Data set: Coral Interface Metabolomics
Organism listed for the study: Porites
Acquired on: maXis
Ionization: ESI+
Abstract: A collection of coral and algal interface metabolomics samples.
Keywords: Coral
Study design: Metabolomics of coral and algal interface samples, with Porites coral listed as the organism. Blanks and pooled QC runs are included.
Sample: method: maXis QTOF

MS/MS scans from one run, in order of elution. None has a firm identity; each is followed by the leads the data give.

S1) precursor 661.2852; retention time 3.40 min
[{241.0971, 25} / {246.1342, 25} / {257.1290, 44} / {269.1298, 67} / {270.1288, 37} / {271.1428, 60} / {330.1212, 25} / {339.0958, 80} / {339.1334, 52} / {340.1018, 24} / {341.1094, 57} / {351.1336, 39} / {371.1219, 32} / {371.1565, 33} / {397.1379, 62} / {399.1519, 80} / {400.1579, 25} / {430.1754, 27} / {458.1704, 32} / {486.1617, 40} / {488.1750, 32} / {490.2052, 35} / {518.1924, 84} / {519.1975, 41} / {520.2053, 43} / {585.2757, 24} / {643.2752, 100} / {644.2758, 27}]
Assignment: Precursor loses H2O to 643.2752.

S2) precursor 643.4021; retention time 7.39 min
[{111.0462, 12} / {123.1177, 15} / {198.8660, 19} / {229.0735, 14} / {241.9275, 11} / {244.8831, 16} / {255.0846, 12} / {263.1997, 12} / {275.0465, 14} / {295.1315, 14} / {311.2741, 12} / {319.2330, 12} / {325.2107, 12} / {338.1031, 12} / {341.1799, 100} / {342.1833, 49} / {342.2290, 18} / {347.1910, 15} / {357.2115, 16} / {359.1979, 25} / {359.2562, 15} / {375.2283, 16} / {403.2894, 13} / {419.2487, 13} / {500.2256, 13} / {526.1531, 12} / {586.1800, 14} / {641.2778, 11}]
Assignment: Small ions: 123.1177 C9H15+.

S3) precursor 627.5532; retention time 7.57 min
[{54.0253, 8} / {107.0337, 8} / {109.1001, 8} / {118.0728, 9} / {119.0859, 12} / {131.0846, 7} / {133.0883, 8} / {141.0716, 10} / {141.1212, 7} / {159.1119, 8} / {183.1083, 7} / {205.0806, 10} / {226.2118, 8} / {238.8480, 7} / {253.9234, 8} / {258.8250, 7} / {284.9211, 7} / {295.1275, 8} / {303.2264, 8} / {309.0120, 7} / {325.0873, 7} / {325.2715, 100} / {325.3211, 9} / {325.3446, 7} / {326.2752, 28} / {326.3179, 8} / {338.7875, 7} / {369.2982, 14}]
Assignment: Small ions: 119.0859 C9H11+, 107.0337 C3H7O4+.

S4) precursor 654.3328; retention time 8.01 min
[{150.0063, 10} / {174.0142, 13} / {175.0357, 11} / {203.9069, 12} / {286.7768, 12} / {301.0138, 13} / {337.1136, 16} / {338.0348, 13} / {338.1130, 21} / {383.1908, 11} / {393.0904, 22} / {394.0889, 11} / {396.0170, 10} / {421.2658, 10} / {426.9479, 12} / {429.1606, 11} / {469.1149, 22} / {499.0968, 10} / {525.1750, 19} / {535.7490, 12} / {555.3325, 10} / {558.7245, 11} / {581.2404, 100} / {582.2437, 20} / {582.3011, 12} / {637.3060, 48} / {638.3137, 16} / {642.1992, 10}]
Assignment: Precursor loses NH3 to 637.3060. Ion formula probably C33H54NO8P2+. The call may need more than this one scan. (p = 0.52)

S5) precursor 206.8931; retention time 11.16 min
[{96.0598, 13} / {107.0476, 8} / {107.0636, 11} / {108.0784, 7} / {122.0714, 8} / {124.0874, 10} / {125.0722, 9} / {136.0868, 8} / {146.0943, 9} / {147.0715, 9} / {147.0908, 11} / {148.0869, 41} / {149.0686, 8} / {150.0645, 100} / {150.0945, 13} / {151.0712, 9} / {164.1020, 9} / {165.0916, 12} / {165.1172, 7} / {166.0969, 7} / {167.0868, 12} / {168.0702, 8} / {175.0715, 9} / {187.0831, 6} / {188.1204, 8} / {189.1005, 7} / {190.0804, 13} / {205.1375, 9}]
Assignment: No annotation.

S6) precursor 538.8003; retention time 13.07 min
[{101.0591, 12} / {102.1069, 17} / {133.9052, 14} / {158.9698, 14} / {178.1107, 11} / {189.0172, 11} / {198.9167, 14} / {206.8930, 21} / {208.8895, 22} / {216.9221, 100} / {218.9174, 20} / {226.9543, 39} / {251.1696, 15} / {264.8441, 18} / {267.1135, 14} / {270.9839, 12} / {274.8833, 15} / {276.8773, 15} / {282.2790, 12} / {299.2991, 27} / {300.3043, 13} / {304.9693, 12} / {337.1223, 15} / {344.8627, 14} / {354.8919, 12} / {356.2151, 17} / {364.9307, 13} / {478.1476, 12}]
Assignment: Likely inorganic or metal-containing ion. (p = 0.65)

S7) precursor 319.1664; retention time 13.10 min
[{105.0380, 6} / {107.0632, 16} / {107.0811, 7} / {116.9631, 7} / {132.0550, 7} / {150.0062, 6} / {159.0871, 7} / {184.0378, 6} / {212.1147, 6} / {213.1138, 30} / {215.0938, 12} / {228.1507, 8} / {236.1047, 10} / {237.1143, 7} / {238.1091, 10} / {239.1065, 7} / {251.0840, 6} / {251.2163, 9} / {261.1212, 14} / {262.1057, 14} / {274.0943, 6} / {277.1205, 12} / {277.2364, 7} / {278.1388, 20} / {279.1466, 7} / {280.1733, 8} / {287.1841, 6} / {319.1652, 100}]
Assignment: Precursor loses C3H6 to 277.1205. Small ions: 132.0550 C7H6N3+, 107.0811 C3H11N2O2+.
